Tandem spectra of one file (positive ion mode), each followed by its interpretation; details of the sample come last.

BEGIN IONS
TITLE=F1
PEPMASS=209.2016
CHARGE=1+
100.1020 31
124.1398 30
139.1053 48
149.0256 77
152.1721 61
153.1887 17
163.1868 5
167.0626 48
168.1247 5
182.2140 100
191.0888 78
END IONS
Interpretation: Best ion formula, uncertain: C13H25N2+. A better scan would help confirm this. Retention time: 31.8 min.

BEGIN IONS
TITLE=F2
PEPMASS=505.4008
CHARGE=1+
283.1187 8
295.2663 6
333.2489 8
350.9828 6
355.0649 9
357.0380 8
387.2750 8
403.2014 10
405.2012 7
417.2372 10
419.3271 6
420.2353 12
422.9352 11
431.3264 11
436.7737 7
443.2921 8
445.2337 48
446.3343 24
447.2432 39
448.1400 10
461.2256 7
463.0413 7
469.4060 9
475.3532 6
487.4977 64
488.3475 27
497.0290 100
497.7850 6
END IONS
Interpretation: Best ion formula, uncertain: C30H53N2O4+. A better scan would help confirm this. Retention time: 31.8 min.

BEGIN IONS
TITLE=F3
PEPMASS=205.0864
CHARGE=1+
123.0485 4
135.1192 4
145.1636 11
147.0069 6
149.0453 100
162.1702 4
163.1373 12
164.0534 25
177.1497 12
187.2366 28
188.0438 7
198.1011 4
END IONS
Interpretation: Best ion formula, uncertain: C12H13O3+. A better scan would help confirm this. Some main peaks are unassigned, so the spectrum may be mixed. Retention time: 31.9 min.

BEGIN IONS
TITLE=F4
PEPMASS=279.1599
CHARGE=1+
149.0239 100 C8H5O3+ (C8H18O lost)
219.1876 3
279.1559 6
END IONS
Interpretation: Likely formula C16H22O4 ([M+H]+, ion C16H23O4+). Class: Benzene and substituted derivatives. (p = 0.78). Retention time: 32.0 min.
Ranked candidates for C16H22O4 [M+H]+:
  Dibutyl phthalate, CCCCOC(=O)c1ccccc1C(=O)OCCCC: 30%
  Diisobutyl phthalate, CC(C)COC(=O)c1ccccc1C(=O)OCC(C)C: 7%
  Octyl hydrogen phthalate, CCCCCCCCOC(=O)c1ccccc1C(=O)O: 7%
  other: 56%

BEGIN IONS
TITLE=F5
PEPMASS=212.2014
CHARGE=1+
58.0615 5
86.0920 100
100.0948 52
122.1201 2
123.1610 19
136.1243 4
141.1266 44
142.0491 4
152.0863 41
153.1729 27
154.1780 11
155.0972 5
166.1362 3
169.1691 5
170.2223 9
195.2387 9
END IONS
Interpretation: Best ion formula, uncertain: C13H26NO+. A better scan would help confirm this. Retention time: 32.1 min.

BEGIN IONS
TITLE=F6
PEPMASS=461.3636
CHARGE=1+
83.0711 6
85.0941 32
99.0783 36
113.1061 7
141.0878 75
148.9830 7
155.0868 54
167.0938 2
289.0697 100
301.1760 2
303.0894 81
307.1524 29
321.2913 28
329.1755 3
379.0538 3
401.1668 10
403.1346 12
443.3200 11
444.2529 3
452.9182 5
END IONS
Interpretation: Best ion formula, uncertain: C29H49O4+. This ion alone may not settle the call. Some main peaks are unassigned, so the spectrum may be mixed. Retention time: 32.3 min.

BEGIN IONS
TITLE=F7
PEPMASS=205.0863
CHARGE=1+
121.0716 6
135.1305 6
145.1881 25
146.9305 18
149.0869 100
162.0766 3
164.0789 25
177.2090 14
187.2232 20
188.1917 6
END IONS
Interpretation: Composition C12H13O3+; not identified further. A better scan would help confirm this. Some main peaks are unassigned, so the spectrum may be mixed. Retention time: 32.5 min.

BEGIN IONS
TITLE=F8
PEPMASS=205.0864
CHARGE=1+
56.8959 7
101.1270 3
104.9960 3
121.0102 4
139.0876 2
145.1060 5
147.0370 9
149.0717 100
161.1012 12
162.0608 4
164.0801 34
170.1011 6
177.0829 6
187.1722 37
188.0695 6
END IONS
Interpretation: Best ion formula, uncertain: C12H13O3+. A better scan would help confirm this. Some main peaks are unassigned, so the spectrum may be mixed. Retention time: 32.9 min.

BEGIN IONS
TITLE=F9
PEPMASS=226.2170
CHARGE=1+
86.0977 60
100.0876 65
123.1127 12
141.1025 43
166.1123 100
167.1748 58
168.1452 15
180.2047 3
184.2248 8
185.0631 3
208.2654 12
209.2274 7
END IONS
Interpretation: Best ion formula, uncertain: C14H28NO+. A better scan would help confirm this. Retention time: 33.1 min.

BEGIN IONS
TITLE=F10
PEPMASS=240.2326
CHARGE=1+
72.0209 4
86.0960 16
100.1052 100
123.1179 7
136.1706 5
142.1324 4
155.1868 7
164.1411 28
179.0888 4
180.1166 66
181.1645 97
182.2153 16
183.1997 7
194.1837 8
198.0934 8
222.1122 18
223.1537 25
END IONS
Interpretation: Best ion formula, uncertain: C15H30NO+. A better scan would help confirm this. Retention time: 33.1 min.

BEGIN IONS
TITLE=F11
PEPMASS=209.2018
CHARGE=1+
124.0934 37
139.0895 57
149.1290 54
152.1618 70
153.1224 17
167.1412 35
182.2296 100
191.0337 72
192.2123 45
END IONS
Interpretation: Reads as siloxane background ion. A better scan would help confirm this. (p = 0.93). Retention time: 33.2 min.

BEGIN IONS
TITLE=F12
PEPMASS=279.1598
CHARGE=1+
149.0240 100 C8H5O3+ (C8H18O lost)
279.1573 8 C16H23O4+ (precursor)
END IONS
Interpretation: Likely formula C16H22O4 ([M+H]+, ion C16H23O4+). Class: Benzene and substituted derivatives. (p = 0.78). Retention time: 33.2 min.
Ranked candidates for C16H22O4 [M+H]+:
  Dibutyl phthalate, CCCCOC(=O)c1ccccc1C(=O)OCCCC: 30%
  Diisobutyl phthalate, CC(C)COC(=O)c1ccccc1C(=O)OCC(C)C: 7%
  Octyl hydrogen phthalate, CCCCCCCCOC(=O)c1ccccc1C(=O)O: 7%
  other: 56%

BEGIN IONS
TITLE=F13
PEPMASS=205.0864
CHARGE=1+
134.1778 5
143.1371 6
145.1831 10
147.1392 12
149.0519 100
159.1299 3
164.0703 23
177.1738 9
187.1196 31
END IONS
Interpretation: Best ion formula, uncertain: C12H13O3+. A better scan would help confirm this. Some main peaks are unassigned, so the spectrum may be mixed. Retention time: 33.5 min.

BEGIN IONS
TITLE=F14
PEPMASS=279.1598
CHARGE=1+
149.0239 100 C8H5O3+ (C8H18O lost)
209.2005 2
279.1577 9 C16H23O4+ (precursor)
END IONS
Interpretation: Likely formula C16H22O4 ([M+H]+, ion C16H23O4+). (p = 0.78). Retention time: 33.6 min.
Ranked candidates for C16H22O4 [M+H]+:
  Dibutyl phthalate, CCCCOC(=O)c1ccccc1C(=O)OCCCC: 30%
  Diisobutyl phthalate, CC(C)COC(=O)c1ccccc1C(=O)OCC(C)C: 7%
  Octyl hydrogen phthalate, CCCCCCCCOC(=O)c1ccccc1C(=O)O: 7%
  other: 56%

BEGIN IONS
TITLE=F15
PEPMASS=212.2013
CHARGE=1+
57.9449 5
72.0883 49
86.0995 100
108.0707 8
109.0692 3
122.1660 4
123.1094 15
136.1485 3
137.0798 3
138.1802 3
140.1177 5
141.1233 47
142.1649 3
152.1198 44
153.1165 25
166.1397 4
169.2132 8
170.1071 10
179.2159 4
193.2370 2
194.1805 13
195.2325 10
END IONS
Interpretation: Best ion formula, uncertain: C13H26NO+. Retention time: 33.6 min.

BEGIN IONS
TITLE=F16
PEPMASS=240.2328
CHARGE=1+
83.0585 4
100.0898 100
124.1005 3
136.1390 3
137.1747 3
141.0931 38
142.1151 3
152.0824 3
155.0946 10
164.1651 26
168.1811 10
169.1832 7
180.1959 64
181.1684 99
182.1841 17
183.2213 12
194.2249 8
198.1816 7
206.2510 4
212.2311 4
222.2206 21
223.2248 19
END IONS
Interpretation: Best ion formula, uncertain: C15H30NO+. A better scan would help confirm this. Retention time: 33.9 min.

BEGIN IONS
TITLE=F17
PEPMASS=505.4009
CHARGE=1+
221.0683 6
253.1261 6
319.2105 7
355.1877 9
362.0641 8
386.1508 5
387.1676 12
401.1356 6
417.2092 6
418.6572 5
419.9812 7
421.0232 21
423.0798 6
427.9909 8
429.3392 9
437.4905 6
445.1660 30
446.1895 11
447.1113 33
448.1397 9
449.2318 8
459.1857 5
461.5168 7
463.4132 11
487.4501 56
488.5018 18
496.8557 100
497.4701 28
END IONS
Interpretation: Best ion formula, uncertain: C30H53N2O4+. A better scan would help confirm this. Retention time: 33.9 min.

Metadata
Species: Homo sapiens
Instrument: LTQ Velos ETD
This injection: clinical group: reference population (no known metabolic disease); material: cerebrospinal fluid; method: lipidomics LC-MS/MS positive mode
Project: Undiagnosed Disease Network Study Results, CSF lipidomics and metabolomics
